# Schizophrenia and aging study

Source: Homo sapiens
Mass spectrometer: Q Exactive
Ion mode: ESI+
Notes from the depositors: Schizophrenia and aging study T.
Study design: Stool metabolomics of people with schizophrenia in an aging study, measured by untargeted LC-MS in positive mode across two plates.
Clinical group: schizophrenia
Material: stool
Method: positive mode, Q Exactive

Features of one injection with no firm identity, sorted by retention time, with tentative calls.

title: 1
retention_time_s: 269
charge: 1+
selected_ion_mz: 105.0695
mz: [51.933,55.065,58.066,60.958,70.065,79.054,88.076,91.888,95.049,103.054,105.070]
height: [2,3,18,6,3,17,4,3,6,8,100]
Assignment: Small ions: 103.054 C8H7+, 79.054 C6H7+.

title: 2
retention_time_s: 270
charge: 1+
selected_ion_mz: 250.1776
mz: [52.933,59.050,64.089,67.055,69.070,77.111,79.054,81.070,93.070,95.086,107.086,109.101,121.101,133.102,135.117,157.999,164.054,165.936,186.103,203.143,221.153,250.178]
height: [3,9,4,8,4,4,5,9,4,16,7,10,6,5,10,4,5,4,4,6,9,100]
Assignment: C13H25NNaO2+; most likely C13H25NO2 as [M+Na]+. No structure assigned. This ion alone may not settle the call.
Fragment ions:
  59.050 = C3H7O+
  67.055 = C5H7+
  69.070 = C5H9+
  79.054 = C6H7+
  81.070 = C6H9+
  93.070 = C7H9+
  95.086 = C7H11+
  107.086 = C8H11+
  109.101 = C8H13+
  121.101 = C9H13+
  133.102 = C10H13+
  135.117 = C10H15+
  250.178 = C13H25NNaO2+ precursor

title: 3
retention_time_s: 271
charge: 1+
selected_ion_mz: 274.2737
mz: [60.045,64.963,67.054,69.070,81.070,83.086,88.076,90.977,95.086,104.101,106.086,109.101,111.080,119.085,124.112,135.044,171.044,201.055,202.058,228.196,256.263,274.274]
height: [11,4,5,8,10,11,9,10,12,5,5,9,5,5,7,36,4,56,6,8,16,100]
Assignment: Best ion formula, uncertain: C16H36NO2+.

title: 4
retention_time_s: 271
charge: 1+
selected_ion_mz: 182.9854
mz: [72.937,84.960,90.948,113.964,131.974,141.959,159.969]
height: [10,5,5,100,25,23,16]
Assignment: Reads as inorganic or metal-containing ion.

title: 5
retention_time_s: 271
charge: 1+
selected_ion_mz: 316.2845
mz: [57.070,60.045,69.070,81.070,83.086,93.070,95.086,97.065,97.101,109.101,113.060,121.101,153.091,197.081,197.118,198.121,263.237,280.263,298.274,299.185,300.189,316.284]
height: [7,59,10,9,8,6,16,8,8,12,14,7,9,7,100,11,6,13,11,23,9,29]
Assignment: C18H38NO3+; most likely C18H37NO3 as [M+H]+. No structure assigned.
Fragment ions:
  57.070 = C4H9+
  60.045 = C2H6NO+
  69.070 = C5H9+
  81.070 = C6H9+
  83.086 = C6H11+
  93.070 = C7H9+
  95.086 = C7H11+
  97.065 = C6H9O+
  97.101 = C7H13+
  109.101 = C8H13+
  113.060 = C6H9O2+
  121.101 = C9H13+
  153.091 = C9H13O2+
  263.237 = C18H31O+ loss of 2 H2O + NH3
  280.263 = C18H34NO+ loss of 2 H2O
  298.274 = C18H36NO2+ loss of H2O
  316.284 = C18H38NO3+ precursor

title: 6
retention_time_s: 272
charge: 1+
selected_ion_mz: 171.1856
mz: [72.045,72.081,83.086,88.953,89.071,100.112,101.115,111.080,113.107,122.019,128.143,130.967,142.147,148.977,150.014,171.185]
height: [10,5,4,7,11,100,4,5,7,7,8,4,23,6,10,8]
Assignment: C10H23N2+; most likely C10H22N2 as [M+H]+. No structure assigned.
Structure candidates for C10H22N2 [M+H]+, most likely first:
  N,N,N',N'-tetraethylethene-1,2-diamine, CCN(C=CN(CC)CC)CC, p=17%
  other, p=83%
Fragment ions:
  72.081 = C4H10N+ loss of C6H13N
  83.086 = C6H11+ loss of C4H12N2
  100.112 = C6H14N+ loss of C4H9N
  113.107 = C6H13N2+ loss of C4H10
  128.143 = C8H18N+ loss of C2H5N
  171.185 = C10H23N2+ precursor

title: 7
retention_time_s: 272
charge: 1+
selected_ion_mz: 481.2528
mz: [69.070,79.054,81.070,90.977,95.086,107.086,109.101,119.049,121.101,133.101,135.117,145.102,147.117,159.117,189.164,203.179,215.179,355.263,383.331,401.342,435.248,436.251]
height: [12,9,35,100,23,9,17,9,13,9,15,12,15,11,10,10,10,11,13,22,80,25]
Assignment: Losses from the precursor: CH2O2 to 435.248. Small ions: 159.117 C12H15+, 147.117 C11H15+, 145.102 C11H13+, 135.117 C10H15+, 133.101 C10H13+, 121.101 C9H13+, 109.101 C8H13+, 107.086 C8H11+, 95.086 C7H11+, 81.070 C6H9+, 79.054 C6H7+, 69.070 C5H9+.

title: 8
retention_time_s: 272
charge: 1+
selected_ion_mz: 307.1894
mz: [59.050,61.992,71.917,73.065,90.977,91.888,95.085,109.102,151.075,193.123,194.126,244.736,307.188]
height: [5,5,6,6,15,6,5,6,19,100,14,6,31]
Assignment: Best ion formula, uncertain: C18H27O4+. This scan alone may not settle the call.
Fragment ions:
  59.050 = C3H7O+
  73.065 = C4H9O+
  95.085 = C7H11+
  109.102 = C8H13+
  151.075 = C9H11O2+
  193.123 = C12H17O2+
  307.188 = C18H27O4+ precursor
